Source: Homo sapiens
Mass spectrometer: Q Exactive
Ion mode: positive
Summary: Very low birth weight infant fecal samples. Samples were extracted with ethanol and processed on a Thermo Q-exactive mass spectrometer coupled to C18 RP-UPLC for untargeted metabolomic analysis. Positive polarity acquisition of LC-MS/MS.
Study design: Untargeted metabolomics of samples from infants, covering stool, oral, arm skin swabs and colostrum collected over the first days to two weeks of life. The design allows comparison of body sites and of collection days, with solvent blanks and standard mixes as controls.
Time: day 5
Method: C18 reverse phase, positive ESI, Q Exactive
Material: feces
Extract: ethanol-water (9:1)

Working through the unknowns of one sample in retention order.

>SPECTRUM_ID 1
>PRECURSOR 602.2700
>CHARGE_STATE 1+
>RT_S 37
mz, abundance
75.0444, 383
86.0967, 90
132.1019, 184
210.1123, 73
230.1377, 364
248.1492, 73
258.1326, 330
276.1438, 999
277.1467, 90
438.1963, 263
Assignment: C24H44NO16+; most likely C24H43NO16 as [M+H]+. No structure assigned. (p = 0.80).
Peak formulas, by exact mass: 75.0444 = C3H7O2+ | 86.0967 = C5H12N+ | 132.1019 = C6H14NO2+ | 210.1123 = C11H16NO3+ | 230.1377 = C11H20NO4+ | 248.1492 = C11H22NO5+ | 258.1326 = C12H20NO5+ | 276.1438 = C12H22NO6+ | 438.1963 = C18H32NO11+

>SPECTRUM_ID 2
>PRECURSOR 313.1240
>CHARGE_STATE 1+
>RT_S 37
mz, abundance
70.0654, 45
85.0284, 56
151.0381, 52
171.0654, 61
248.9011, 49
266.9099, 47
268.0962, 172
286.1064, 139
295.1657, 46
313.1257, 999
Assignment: Fragments with one fitting formula: 85.0284 C4H5O2+, 70.0654 C4H8N+.

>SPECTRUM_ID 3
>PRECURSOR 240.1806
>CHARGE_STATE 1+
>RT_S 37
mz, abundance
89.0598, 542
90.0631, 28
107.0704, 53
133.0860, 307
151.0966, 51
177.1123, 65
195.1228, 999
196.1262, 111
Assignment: Likely 3,6,9,12-Tetraoxatetradecan-1-ol, CCOCCOCCOCCOCCO (C10H22O5, [M+NH4]+). (p = 0.73).
Possible structures for C10H22O5 [M+NH4]+ (probability): 0.73 3,6,9,12-Tetraoxatetradecan-1-ol, CCOCCOCCOCCOCCO | 0.27 other
Peak formulas, by exact mass: 89.0598 = C4H9O2+ | 107.0704 = C4H11O3+ (piece *OCCOCCO) | 151.0966 = C6H15O4+ (piece *OCCOCCOCCO) | 177.1123 = C8H17O4+ loss of C2H9NO | 195.1228 = C8H19O5+ loss of C2H7N

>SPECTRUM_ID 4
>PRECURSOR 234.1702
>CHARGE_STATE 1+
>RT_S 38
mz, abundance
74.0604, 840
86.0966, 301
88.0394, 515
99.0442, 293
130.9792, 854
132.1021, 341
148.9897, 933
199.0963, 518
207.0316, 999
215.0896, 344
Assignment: Best ion formula, uncertain: C11H24NO4+. This scan alone may not settle the call. Much of the strong signal is not assigned to this ion.

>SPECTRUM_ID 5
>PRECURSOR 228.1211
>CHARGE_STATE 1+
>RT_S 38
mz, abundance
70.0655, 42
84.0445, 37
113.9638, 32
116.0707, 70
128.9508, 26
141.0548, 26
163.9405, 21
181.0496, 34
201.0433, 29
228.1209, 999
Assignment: Best ion formula, uncertain: C9H19NNaO4+. This scan alone may not settle the call.

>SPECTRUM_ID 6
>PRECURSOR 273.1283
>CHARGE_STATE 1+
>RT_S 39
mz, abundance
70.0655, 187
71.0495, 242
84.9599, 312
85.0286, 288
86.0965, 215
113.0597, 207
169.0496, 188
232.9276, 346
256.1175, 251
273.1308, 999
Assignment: Fragments with one fitting formula: 86.0965 C5H12N+, 85.0286 C4H5O2+, 71.0495 C4H7O+, 70.0655 C4H8N+.

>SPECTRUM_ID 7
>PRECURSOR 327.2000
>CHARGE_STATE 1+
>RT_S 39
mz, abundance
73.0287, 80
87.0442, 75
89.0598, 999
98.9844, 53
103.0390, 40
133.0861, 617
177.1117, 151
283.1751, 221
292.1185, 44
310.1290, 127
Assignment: Tentatively heptaethylene glycol, OCCOCCOCCOCCOCCOCCOCCO (C14H30O8, [M+H]+). Class: Organooxygen compounds. (p = 0.58).
Possible structures for C14H30O8 [M+H]+ (probability): 0.58 heptaethylene glycol, OCCOCCOCCOCCOCCOCCOCCO | 0.42 other
Peak formulas, by exact mass: 73.0287 = C3H5O2+ | 87.0442 = C4H7O2+ | 89.0598 = C4H9O2+ | 133.0861 = C6H13O3+ | 177.1117 = C8H17O4+ | 283.1751 = C12H27O7+ loss of C2H4O

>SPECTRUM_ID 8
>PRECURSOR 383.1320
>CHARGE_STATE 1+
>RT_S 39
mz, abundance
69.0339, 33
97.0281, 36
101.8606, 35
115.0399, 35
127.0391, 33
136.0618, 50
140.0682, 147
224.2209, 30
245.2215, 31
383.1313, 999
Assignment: Best ion formula, uncertain: C16H24NaO9+. This scan alone may not settle the call.

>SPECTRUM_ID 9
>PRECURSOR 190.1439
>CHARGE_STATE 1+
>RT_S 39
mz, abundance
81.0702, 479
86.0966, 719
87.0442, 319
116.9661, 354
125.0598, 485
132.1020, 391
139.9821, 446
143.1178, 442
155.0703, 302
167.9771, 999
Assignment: Best ion formula, uncertain: C9H20NO3+. Much of the strong signal is not assigned to this ion.

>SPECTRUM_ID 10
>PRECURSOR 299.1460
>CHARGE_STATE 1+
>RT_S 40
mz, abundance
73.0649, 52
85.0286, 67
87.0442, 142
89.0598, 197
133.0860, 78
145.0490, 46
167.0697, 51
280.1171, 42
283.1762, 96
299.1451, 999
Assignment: Best ion formula, uncertain: C13H24NaO6+. This scan alone may not settle the call. (p = 0.79).
Peak formulas, by exact mass: 73.0649 = C4H9O+ | 85.0286 = C4H5O2+ | 87.0442 = C4H7O2+ | 89.0598 = C4H9O2+ | 133.0860 = C6H13O3+ | 145.0490 = C6H9O4+ | 299.1451 = C13H24NaO6+ precursor

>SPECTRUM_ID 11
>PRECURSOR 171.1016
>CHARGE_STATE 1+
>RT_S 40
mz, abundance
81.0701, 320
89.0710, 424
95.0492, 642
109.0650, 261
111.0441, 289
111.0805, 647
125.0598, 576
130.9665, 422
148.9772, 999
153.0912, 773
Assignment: Precursor loses H2O to 153.0912, C2H6O to 125.0598, C2H4O2 to 111.0805. Fragments with one fitting formula: 81.0701 C6H9+.

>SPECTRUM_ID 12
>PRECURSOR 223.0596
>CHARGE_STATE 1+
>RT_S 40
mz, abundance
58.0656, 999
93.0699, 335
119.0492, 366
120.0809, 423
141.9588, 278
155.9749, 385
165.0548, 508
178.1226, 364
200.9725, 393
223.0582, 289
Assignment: Fragments with one fitting formula: 93.0699 C7H9+, 58.0656 C3H8N+.

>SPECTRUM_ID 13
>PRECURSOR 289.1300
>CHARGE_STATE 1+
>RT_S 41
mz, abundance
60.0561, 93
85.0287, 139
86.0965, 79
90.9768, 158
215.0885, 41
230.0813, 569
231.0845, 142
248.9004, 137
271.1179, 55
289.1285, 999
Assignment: Best ion formula, uncertain: C14H17N4O3+. (p = 0.63).
Peak formulas, by exact mass: 85.0287 = C4H5O2+ | 86.0965 = C5H12N+ | 230.0813 = C13H12NO3+ loss of CH5N3 | 271.1179 = C14H15N4O2+ loss of H2O | 289.1285 = C14H17N4O3+ precursor

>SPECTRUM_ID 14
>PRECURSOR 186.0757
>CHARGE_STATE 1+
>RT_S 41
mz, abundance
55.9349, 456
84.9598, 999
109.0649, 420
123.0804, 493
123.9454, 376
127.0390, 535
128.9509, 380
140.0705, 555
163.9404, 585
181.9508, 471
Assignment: Best ion formula, uncertain: C8H12NO4+. This scan alone may not settle the call. (p = 0.84).
Peak formulas, by exact mass: 109.0649 = C7H9O+ loss of CH3NO3 | 127.0390 = C6H7O3+ loss of C2H5NO | 140.0705 = C7H10NO2+ loss of CH2O2

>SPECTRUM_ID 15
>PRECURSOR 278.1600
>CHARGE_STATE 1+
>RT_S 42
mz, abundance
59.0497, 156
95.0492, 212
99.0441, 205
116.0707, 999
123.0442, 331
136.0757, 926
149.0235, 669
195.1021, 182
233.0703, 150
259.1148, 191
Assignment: Best ion formula, uncertain: C12H24NO6+. (p = 0.81).
Peak formulas, by exact mass: 59.0497 = C3H7O+ | 95.0492 = C6H7O+ | 99.0441 = C5H7O2+ | 123.0442 = C7H7O2+ | 149.0235 = C8H5O3+ | 195.1021 = C11H15O3+ loss of CH9NO3

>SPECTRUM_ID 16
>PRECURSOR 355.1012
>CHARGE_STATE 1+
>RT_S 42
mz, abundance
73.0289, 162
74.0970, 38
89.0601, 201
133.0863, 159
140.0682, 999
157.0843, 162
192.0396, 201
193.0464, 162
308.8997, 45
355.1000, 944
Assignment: Best ion formula, uncertain: C14H20NaO9+. (p = 0.82).
Peak formulas, by exact mass: 73.0289 = C3H5O2+ | 89.0601 = C4H9O2+ | 133.0863 = C6H13O3+ | 157.0843 = C6H14NaO3+ | 192.0396 = C8H9NaO4+• | 193.0464 = C8H10NaO4+ | 355.1000 = C14H20NaO9+ precursor

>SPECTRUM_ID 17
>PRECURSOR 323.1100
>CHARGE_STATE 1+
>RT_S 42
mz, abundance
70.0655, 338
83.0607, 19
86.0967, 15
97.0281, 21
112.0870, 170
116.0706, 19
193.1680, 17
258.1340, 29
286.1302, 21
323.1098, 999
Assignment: Ranked ion formulas (unconfirmed): C12H15N6O5+ (score 0.24, explains 62%). Fragments with one fitting formula: 116.0706 C5H10NO2+, 83.0607 C4H7N2+, 70.0655 C4H8N+.

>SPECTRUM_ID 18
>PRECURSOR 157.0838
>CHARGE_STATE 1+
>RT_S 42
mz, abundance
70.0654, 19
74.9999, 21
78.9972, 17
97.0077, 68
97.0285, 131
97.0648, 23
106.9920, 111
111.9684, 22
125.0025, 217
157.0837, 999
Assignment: Best ion formula, uncertain: C6H14NaO3+.

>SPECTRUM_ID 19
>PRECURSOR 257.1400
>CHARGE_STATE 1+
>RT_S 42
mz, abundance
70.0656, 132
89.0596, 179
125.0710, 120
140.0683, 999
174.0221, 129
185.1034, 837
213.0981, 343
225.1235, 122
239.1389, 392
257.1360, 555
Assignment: Fragments with one fitting formula: 89.0596 C4H9O2+, 70.0656 C4H8N+.

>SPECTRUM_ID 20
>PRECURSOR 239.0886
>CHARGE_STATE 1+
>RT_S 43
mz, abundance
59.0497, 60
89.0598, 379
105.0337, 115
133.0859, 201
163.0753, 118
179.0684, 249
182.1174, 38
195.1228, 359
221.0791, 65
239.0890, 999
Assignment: Best ion formula, uncertain: C10H16NaO5+. This scan alone may not settle the call. (p = 0.74).
Peak formulas, by exact mass: 59.0497 = C3H7O+ | 89.0598 = C4H9O2+ | 105.0337 = C7H5O+ | 133.0859 = C6H13O3+ | 163.0753 = C10H11O2+ loss of H5NaO3 | 179.0684 = C8H12NaO3+ loss of C2H4O2 | 221.0791 = C10H14NaO4+ loss of H2O | 239.0890 = C10H16NaO5+ precursor

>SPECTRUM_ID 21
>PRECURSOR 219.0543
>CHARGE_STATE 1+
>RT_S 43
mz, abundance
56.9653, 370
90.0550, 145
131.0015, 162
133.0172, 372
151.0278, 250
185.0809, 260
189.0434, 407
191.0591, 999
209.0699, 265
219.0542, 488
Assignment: Best ion formula, uncertain: C14H7N2O+. May be an in-source fragment.

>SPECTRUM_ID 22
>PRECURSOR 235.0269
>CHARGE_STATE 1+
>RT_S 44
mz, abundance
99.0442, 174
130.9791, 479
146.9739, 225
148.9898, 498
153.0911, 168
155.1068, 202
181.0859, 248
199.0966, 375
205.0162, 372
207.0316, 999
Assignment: Precursor loses CO to 207.0316, CH2O to 205.0162.

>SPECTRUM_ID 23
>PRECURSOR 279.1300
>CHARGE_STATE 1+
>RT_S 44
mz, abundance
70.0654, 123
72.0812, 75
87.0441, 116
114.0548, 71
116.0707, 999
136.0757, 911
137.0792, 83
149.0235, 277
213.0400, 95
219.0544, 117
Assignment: Fragments with one fitting formula: 116.0707 C5H10NO2+, 114.0548 C5H8NO2+, 87.0441 C4H7O2+, 72.0812 C4H10N+, 70.0654 C4H8N+.

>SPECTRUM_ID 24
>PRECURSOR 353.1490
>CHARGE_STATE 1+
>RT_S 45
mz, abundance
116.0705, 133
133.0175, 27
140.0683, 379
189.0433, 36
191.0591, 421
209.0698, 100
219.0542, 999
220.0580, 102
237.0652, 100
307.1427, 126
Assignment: Ranked ion formulas (unconfirmed): C12H25N4O6S+ (score 0.15, explains 94%). Precursor loses CH2O2 to 307.1427. Fragments with one fitting formula: 116.0705 C5H10NO2+.

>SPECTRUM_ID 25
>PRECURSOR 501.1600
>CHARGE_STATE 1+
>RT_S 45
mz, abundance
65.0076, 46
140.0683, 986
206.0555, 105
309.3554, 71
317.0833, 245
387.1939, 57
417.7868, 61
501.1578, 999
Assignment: Best ion formula, uncertain: C20H30NaO13+. This scan alone may not settle the call.

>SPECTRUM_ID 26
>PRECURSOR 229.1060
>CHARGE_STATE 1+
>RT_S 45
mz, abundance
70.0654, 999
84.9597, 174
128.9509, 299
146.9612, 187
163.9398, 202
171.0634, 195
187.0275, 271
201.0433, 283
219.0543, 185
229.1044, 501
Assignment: Fragments with one fitting formula: 70.0654 C4H8N+.

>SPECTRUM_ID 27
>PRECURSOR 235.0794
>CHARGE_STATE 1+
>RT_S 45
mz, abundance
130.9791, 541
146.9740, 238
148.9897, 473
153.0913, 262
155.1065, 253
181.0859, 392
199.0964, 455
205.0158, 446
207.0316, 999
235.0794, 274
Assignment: Best ion formula, uncertain: C8H12N4NaO3+. Another ion of the same compound would help confirm this. Much of the strong signal is not assigned to this ion.

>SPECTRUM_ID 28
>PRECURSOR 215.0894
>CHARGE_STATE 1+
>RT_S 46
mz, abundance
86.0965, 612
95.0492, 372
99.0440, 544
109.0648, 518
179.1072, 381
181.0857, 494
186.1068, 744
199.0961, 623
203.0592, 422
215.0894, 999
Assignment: Unassigned.

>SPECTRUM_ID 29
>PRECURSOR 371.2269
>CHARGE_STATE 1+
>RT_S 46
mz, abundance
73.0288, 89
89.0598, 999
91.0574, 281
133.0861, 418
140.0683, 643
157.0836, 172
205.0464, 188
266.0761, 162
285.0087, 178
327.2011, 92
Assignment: The ion is C16H35O9+. This scan alone may not settle the call.

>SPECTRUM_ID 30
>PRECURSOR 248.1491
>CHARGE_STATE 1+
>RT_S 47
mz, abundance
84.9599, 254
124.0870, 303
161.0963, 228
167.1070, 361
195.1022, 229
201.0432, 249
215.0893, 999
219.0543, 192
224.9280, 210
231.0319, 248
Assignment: Best ion formula, uncertain: C11H22NO5+. This scan alone may not settle the call.

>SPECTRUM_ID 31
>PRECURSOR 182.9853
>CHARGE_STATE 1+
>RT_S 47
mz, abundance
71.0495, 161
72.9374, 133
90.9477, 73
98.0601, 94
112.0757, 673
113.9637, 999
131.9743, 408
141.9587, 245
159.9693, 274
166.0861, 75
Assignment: Reads as iron adduct ion (FeC5H7N2O2+). This scan alone may not settle the call. (p = 0.92)

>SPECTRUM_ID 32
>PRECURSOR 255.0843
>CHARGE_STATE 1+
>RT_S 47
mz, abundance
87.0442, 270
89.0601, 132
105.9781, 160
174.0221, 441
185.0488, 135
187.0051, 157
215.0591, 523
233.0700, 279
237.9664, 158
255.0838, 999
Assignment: Best ion formula, uncertain: C10H16NaO6+. This scan alone may not settle the call. Much of the strong signal is not assigned to this ion.

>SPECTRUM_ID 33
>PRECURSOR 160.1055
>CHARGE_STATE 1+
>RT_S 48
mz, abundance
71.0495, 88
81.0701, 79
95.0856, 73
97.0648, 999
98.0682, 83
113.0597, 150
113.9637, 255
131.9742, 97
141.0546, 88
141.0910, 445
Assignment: C8H15O3+; most likely C8H14O3 as [M+H]+. No structure assigned. The selected precursor is its M+1 isotope peak. (p = 0.82)

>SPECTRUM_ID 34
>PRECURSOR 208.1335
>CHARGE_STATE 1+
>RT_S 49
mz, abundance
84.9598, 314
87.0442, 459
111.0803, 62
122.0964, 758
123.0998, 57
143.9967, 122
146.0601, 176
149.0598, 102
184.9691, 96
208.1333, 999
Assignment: C12H18NO2+; most likely C12H18NO2 as [M]+. No structure assigned. (p = 0.84).
Possible structures for C12H18NO2 [M]+ (probability): 0.35 4-(2,4,6-trimethylpyridin-1-ium-1-yl)butanoic acid, Cc1cc(C)[n+](CCCC(=O)O)c(C)c1 | 0.65 other
Peak formulas, by exact mass: 87.0442 = C4H7O2+ | 111.0803 = C7H11O+ loss of C5H7NO | 122.0964 = C8H12N+ loss of C4H6O2 | 146.0601 = C9H8NO+ loss of C3H10O | 149.0598 = C9H9O2+ loss of C3H9N | 208.1333 = C12H18NO2+ precursor
